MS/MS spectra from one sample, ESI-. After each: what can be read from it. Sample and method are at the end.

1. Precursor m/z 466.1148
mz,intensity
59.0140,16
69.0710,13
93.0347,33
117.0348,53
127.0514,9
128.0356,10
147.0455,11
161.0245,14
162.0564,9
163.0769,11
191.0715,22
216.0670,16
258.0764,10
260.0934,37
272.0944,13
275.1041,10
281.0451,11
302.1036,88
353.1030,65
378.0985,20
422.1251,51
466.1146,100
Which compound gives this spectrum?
Precursor loses CO2 to 422.1251. By mass alone: 128.0356 C5H6NO3-, 127.0514 C5H7N2O2-, 93.0347 C6H5O-, 69.0710 C5H9-, 59.0140 C2H3O2-. CE 27.5.

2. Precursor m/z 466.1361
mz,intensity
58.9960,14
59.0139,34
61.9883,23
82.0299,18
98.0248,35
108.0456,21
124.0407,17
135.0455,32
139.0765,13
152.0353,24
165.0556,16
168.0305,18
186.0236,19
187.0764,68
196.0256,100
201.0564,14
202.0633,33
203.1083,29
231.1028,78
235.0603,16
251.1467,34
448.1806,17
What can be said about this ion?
By mass alone: 124.0407 C6H6NO2-, 108.0456 C6H6NO-, 98.0248 C4H4NO2-, 82.0299 C4H4NO-, 59.0139 C2H3O2-. CE 27.5.

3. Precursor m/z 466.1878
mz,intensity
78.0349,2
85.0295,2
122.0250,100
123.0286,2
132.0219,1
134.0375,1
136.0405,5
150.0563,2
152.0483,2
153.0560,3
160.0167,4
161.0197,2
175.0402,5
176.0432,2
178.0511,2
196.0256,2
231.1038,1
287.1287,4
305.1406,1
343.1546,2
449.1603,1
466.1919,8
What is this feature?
Best ion formula, uncertain: C26H28NO7-. CE 27.5.
Peak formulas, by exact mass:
- m/z 122.0250 C6H4NO2-
- m/z 136.0405 C7H6NO2-
- m/z 175.0402 C10H7O3-
- m/z 466.1919 C26H28NO7- (precursor)

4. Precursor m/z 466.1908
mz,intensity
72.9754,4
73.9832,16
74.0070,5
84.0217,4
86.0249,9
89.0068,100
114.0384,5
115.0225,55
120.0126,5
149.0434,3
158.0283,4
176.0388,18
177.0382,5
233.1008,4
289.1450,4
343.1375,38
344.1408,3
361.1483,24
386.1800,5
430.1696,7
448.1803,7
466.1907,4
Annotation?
Tentative formulas, best first: C23H32NO7S- (score 0.89, explains 97%). The first would be C23H33NO7S as [M-H]-. Under C23H32NO7S-: assigned ions: 448.1803 C23H30NO6S-, 430.1696 C23H28NO5S-, 386.1800 C22H28NO3S-, 361.1483 C20H25O4S-, 343.1375 C20H23O3S-, 289.1450 C17H21O4-, 177.0382 C10H9OS-, 176.0388 C6H10NO3S-, 120.0126 C3H6NO2S-, 115.0225 C5H7OS-, 114.0384 C5H8NS-, 89.0068 C3H5OS-, 86.0249 C3H4NO2-, 74.0070 C2H4NS-, 72.9754 C2HOS-. CE 27.5.

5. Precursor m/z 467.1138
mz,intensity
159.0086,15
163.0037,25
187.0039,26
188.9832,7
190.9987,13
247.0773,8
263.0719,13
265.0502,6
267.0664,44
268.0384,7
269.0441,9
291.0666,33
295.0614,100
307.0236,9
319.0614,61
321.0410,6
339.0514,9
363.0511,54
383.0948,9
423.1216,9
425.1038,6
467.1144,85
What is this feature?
Best ion formula, uncertain: C28H19O7-. CE 27.5.
Peak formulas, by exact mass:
- m/z 247.0773 C17H11O2-
- m/z 263.0719 C17H11O3-
- m/z 265.0502 C16H9O4-
- m/z 267.0664 C16H11O4-
- m/z 291.0666 C18H11O4-
- m/z 295.0614 C17H11O5-
- m/z 319.0614 C19H11O5-
- m/z 339.0514 C18H11O7-
- m/z 363.0511 C20H11O7-
- m/z 425.1038 C26H17O6- (loss of C2H2O)
- m/z 467.1144 C28H19O7- (precursor)

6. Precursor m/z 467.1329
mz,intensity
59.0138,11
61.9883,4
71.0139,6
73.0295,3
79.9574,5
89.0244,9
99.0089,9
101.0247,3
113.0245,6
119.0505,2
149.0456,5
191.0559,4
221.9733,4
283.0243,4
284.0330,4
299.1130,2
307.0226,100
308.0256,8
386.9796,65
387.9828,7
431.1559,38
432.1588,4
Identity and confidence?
Best ion formula, uncertain: C19H28ClO11-. CE 27.5.
Peak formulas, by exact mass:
- m/z 59.0138 C2H3O2-
- m/z 71.0139 C3H3O2-
- m/z 89.0244 C3H5O3-
- m/z 99.0089 C4H3O3-
- m/z 113.0245 C5H5O3-
- m/z 149.0456 C5H9O5-
- m/z 307.0226 C11H12ClO8-
- m/z 431.1559 C19H27O11- (loss of HCl)
Chance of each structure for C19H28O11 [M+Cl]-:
- 0.04 Darendoside A, OCC1OC(OCCc2ccc(O)cc2)C(OC2OCC(O)(CO)C2O)C(O)C1O
- 0.03 Benzyl gentiobioside, OCC1OC(OCC2OC(OCc3ccccc3)C(O)C(O)C2O)C(O)C(O)C1O
- 0.03 osmanthuside H, OCC1(O)COC(OCC2OC(OCCc3ccc(O)cc3)C(O)C(O)C2O)C1O
- 0.90 not listed

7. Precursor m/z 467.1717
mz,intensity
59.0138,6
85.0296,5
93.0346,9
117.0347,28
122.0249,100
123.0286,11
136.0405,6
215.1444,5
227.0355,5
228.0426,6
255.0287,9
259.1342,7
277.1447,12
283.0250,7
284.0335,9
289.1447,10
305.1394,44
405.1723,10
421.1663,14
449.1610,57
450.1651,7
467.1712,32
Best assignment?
Precursor loses H2O to 449.1610, CH2O2 to 421.1663. By mass alone: 93.0346 C6H5O-, 59.0138 C2H3O2-. Tentative formulas, best first: C27H23N4O4- (score 0.13, explains 93%). CE 27.5.

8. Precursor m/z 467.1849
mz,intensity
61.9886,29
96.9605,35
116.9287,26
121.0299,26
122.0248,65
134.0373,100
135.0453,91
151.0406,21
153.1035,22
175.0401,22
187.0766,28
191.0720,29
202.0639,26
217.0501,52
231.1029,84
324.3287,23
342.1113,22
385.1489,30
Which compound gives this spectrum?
By mass alone: 153.1035 C8H13N2O-. Tentative formulas, best first: C22H31N2O7S- (score 0.21, explains 91%). CE 27.5.

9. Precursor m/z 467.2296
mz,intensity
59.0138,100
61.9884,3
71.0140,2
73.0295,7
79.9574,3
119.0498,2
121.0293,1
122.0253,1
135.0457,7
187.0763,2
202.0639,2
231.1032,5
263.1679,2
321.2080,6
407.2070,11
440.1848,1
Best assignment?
Best ion formula, uncertain: C24H35O9-. CE 27.5.
Peak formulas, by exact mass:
- m/z 59.0138 C2H3O2-
- m/z 73.0295 C3H5O2-
- m/z 135.0457 C8H7O2-
- m/z 231.1032 C14H15O3-
- m/z 321.2080 C19H29O4-
- m/z 407.2070 C22H31O7- (loss of C2H4O2)

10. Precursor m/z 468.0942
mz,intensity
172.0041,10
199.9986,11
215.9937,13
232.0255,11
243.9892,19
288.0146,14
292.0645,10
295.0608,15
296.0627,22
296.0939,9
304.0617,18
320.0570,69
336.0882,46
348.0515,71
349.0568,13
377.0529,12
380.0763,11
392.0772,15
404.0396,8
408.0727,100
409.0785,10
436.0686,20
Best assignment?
Best ion formula, uncertain: C23H18NO10-. CE 27.5.
Peak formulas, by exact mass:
- m/z 232.0255 C11H6NO5-
- m/z 295.0608 C17H11O5-
- m/z 296.0939 C17H14NO4-
- m/z 304.0617 C18H10NO4-
- m/z 320.0570 C18H10NO5-
- m/z 336.0882 C19H14NO5-
- m/z 348.0515 C19H10NO6-
- m/z 377.0529 C17H13O10- (loss of C6H5N)
- m/z 392.0772 C21H14NO7- (loss of C2H4O3)
- m/z 408.0727 C21H14NO8- (loss of C2H4O2)
- m/z 436.0686 C22H14NO9- (loss of CH4O)

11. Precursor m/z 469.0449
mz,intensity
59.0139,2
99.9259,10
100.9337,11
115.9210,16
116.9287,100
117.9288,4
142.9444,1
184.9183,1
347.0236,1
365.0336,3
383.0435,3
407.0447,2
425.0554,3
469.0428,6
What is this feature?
Reads as inorganic or metal-containing ion. CE 27.5.

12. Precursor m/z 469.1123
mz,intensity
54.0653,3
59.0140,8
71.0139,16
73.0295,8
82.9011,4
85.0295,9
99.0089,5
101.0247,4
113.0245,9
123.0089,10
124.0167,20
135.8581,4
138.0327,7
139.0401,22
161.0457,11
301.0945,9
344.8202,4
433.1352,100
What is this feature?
Precursor loses HCl to 433.1352. By mass alone: 161.0457 C6H9O5-, 139.0401 C7H7O3-, 113.0245 C5H5O3-, 85.0295 C4H5O2-, 73.0295 C3H5O2-, 71.0139 C3H3O2-, 59.0140 C2H3O2-. Tentative formulas, best first: C18H26ClO12- (score 0.10, explains 82%). CE 27.5.

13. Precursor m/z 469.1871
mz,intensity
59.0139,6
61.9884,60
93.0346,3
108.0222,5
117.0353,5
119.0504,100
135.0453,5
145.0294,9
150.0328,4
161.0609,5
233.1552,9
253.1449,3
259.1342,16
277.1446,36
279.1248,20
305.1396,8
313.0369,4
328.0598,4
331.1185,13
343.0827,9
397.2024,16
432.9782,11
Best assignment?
Best ion formula, uncertain: C26H29O8-. CE 27.5.
Peak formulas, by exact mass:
- m/z 59.0139 C2H3O2-
- m/z 117.0353 C8H5O-
- m/z 119.0504 C8H7O-
- m/z 135.0453 C8H7O2-
- m/z 145.0294 C9H5O2-
- m/z 161.0609 C10H9O2-
- m/z 233.1552 C15H21O2-
- m/z 259.1342 C16H19O3-
- m/z 277.1446 C16H21O4-
- m/z 279.1248 C15H19O5-
- m/z 305.1396 C17H21O5-
- m/z 331.1185 C18H19O6-
- m/z 343.0827 C18H15O7-
- m/z 397.2024 C24H29O5- (loss of C2O3)

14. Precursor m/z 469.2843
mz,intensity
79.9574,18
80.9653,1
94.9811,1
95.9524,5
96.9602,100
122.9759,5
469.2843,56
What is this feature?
Tentatively CCCCCCCCCCCCCCOCCOCCOCCOCCOS(=O)(=O)O or a related isomer (C22H46O8S, [M-H]-). Class: Organic sulfuric acids and derivatives. CE 27.5.
Peak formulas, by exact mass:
- m/z 96.9602 HO4S-
- m/z 122.9759 C2H3O4S-
- m/z 469.2843 C22H45O8S- (precursor)
Chance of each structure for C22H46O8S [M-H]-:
- 0.51 CCCCCCCCCCCCCCOCCOCCOCCOCCOS(=O)(=O)O
- 0.49 not listed

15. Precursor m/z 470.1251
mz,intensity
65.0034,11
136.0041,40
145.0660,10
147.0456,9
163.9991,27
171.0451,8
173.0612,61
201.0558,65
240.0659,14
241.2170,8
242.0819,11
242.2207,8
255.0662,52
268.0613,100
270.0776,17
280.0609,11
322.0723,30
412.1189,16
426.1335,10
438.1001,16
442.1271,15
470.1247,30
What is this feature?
Precursor loses CH4O to 438.1001. Tentative formulas, best first: C27H20NO7- (score 0.86, explains 86%). The first would be C27H21NO7 as [M-H]-. Under C27H20NO7-: fragments: 438.1001 C26H16NO6-, 412.1189 C25H18NO5-, 322.0723 C18H12NO5-, 280.0609 C16H10NO4-, 270.0776 C15H12NO4-, 268.0613 C15H10NO4-, 255.0662 C15H11O4-, 242.0819 C14H12NO3-, 201.0558 C12H9O3-, 173.0612 C11H9O2-, 171.0451 C11H7O2-, 147.0456 C9H7O2-, 145.0660 C10H9O-, 65.0034 C4HO-. CE 27.5.

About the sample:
Species named by the depositors: Scutellaria barbata
MS platform: Q Exactive
Data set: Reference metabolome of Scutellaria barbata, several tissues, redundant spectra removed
